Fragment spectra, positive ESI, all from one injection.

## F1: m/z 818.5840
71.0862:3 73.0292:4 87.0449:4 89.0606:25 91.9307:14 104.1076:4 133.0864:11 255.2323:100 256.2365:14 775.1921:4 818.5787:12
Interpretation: [M+NH4]+ of C40H80O15; probably CCCCCCCCCCCCCC(=O)OCCOCCOCCOCCOCCOCCOCCOCCOCCOCCOCCOCCOCCO or a near isomer. Class: Fatty Acyls. (p = 0.75). tR 3.8 min.
Peak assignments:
73.0292 = C3H5O2+
89.0606 = C4H9O2+
133.0864 = C6H13O3+
255.2323 = C16H31O2+
Possible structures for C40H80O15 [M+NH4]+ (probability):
CCCCCCCCCCCCCC(=O)OCCOCCOCCOCCOCCOCCOCCOCCOCCOCCOCCOCCOCCO 0.75
something else 0.25

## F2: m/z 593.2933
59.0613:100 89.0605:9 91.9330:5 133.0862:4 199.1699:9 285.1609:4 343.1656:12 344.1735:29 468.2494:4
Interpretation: Small ions: 89.0605 C4H9O2+, 59.0613 C2H7N2+. No formula scored well. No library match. tR 1.9 min.

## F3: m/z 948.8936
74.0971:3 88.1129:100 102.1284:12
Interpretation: Best ion formula, uncertain: C60H118NO6+. A better scan would help confirm this. (p = 0.87). tR 17.2 min.

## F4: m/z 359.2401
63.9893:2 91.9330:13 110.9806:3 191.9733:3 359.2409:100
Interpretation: The ion is C17H36NaO6+. This ion alone may not settle the call. tR 5.5 min.

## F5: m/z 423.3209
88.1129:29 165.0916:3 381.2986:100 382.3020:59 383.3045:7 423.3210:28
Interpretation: Best ion formula, uncertain: C27H44NaO2+. This ion alone may not settle the call. Some main peaks are unassigned, so the spectrum may be mixed. tR 6.6 min.

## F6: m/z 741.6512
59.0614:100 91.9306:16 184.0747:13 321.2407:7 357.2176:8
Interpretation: Best ion formula, uncertain: C47H85N2O4+. This ion alone may not settle the call. (p = 0.60). tR 14.1 min.
Peak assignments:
59.0614 = C2H7N2+
357.2176 = C21H29N2O3+

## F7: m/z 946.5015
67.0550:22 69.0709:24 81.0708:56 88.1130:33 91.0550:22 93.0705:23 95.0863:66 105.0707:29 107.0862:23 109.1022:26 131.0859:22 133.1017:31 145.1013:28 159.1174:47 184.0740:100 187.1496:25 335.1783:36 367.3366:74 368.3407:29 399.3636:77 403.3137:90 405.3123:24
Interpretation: Small ions: 109.1022 C8H13+, 107.0862 C8H11+, 105.0707 C8H9+, 95.0863 C7H11+, 93.0705 C7H9+, 91.0550 C7H7+, 88.1130 C5H14N+, 81.0708 C6H9+, 69.0709 C5H9+, 67.0550 C5H7+. No formula scored well. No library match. tR 14.6 min.

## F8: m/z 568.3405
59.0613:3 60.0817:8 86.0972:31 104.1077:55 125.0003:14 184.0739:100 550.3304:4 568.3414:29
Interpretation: A weak lead: LPC 22:6, C30H50NO7P, [M+H]+. (p = 0.56). tR 3.0 min.
Peak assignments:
60.0817 = C3H10N+
86.0972 = C5H12N+
104.1077 = C5H14NO+
125.0003 = C2H6O4P+
184.0739 = C5H15NO4P+
550.3304 = C30H49NO6P+ loss of H2O
568.3414 = C30H51NO7P+ (precursor)

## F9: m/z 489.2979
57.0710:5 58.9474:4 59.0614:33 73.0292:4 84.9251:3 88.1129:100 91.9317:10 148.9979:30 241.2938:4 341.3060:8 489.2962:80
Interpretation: Ion C23H47NaO7P+, likely [M+Na]+ of C23H47O7P; structure open. Some main peaks are unassigned, so the spectrum may be mixed. tR 6.5 min.

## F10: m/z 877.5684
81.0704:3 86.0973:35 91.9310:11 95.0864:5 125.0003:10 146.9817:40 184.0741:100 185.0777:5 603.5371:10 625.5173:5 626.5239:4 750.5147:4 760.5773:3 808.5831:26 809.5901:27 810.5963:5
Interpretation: Small ions: 95.0864 C7H11+, 86.0973 C5H12N+. No formula scored well. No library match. tR 13.0 min.

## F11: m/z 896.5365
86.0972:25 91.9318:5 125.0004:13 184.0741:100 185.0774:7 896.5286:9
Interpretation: Best ion formula, uncertain: C49H80NNaO10P+. This ion alone may not settle the call. (p = 0.61). tR 9.4 min.
Peak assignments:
86.0972 = C5H12N+

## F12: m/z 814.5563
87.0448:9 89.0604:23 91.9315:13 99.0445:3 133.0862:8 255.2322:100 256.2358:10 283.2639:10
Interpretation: Best ion formula, uncertain: C40H80NO15+. (p = 0.65). tR 3.8 min.
Peak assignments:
87.0448 = C4H7O2+
89.0604 = C4H9O2+
133.0862 = C6H13O3+
255.2322 = C16H31O2+
283.2639 = C18H35O2+
Possible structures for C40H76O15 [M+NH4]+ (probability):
CCCCCCCCCCCCCC(=O)OCCOCCOCCOCCOCCOCCOCCOCCOCCOCCOC(=O)CCCCC(=O)O (in silico) 0.16
something else 0.84

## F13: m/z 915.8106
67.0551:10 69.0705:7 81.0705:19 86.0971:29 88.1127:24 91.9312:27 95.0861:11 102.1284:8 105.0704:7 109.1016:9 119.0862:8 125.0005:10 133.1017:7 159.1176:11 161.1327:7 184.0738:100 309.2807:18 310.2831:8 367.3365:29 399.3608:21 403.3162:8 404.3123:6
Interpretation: Small ions: 119.0862 C9H11+, 105.0704 C8H9+, 102.1284 C6H16N+, 95.0861 C7H11+, 88.1127 C5H14N+, 86.0971 C5H12N+, 81.0705 C6H9+, 69.0705 C5H9+, 67.0551 C5H7+. No formula scored well. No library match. tR 14.2 min.

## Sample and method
Sample origin: Homo sapiens
MS platform: Q-Exactive
Preparation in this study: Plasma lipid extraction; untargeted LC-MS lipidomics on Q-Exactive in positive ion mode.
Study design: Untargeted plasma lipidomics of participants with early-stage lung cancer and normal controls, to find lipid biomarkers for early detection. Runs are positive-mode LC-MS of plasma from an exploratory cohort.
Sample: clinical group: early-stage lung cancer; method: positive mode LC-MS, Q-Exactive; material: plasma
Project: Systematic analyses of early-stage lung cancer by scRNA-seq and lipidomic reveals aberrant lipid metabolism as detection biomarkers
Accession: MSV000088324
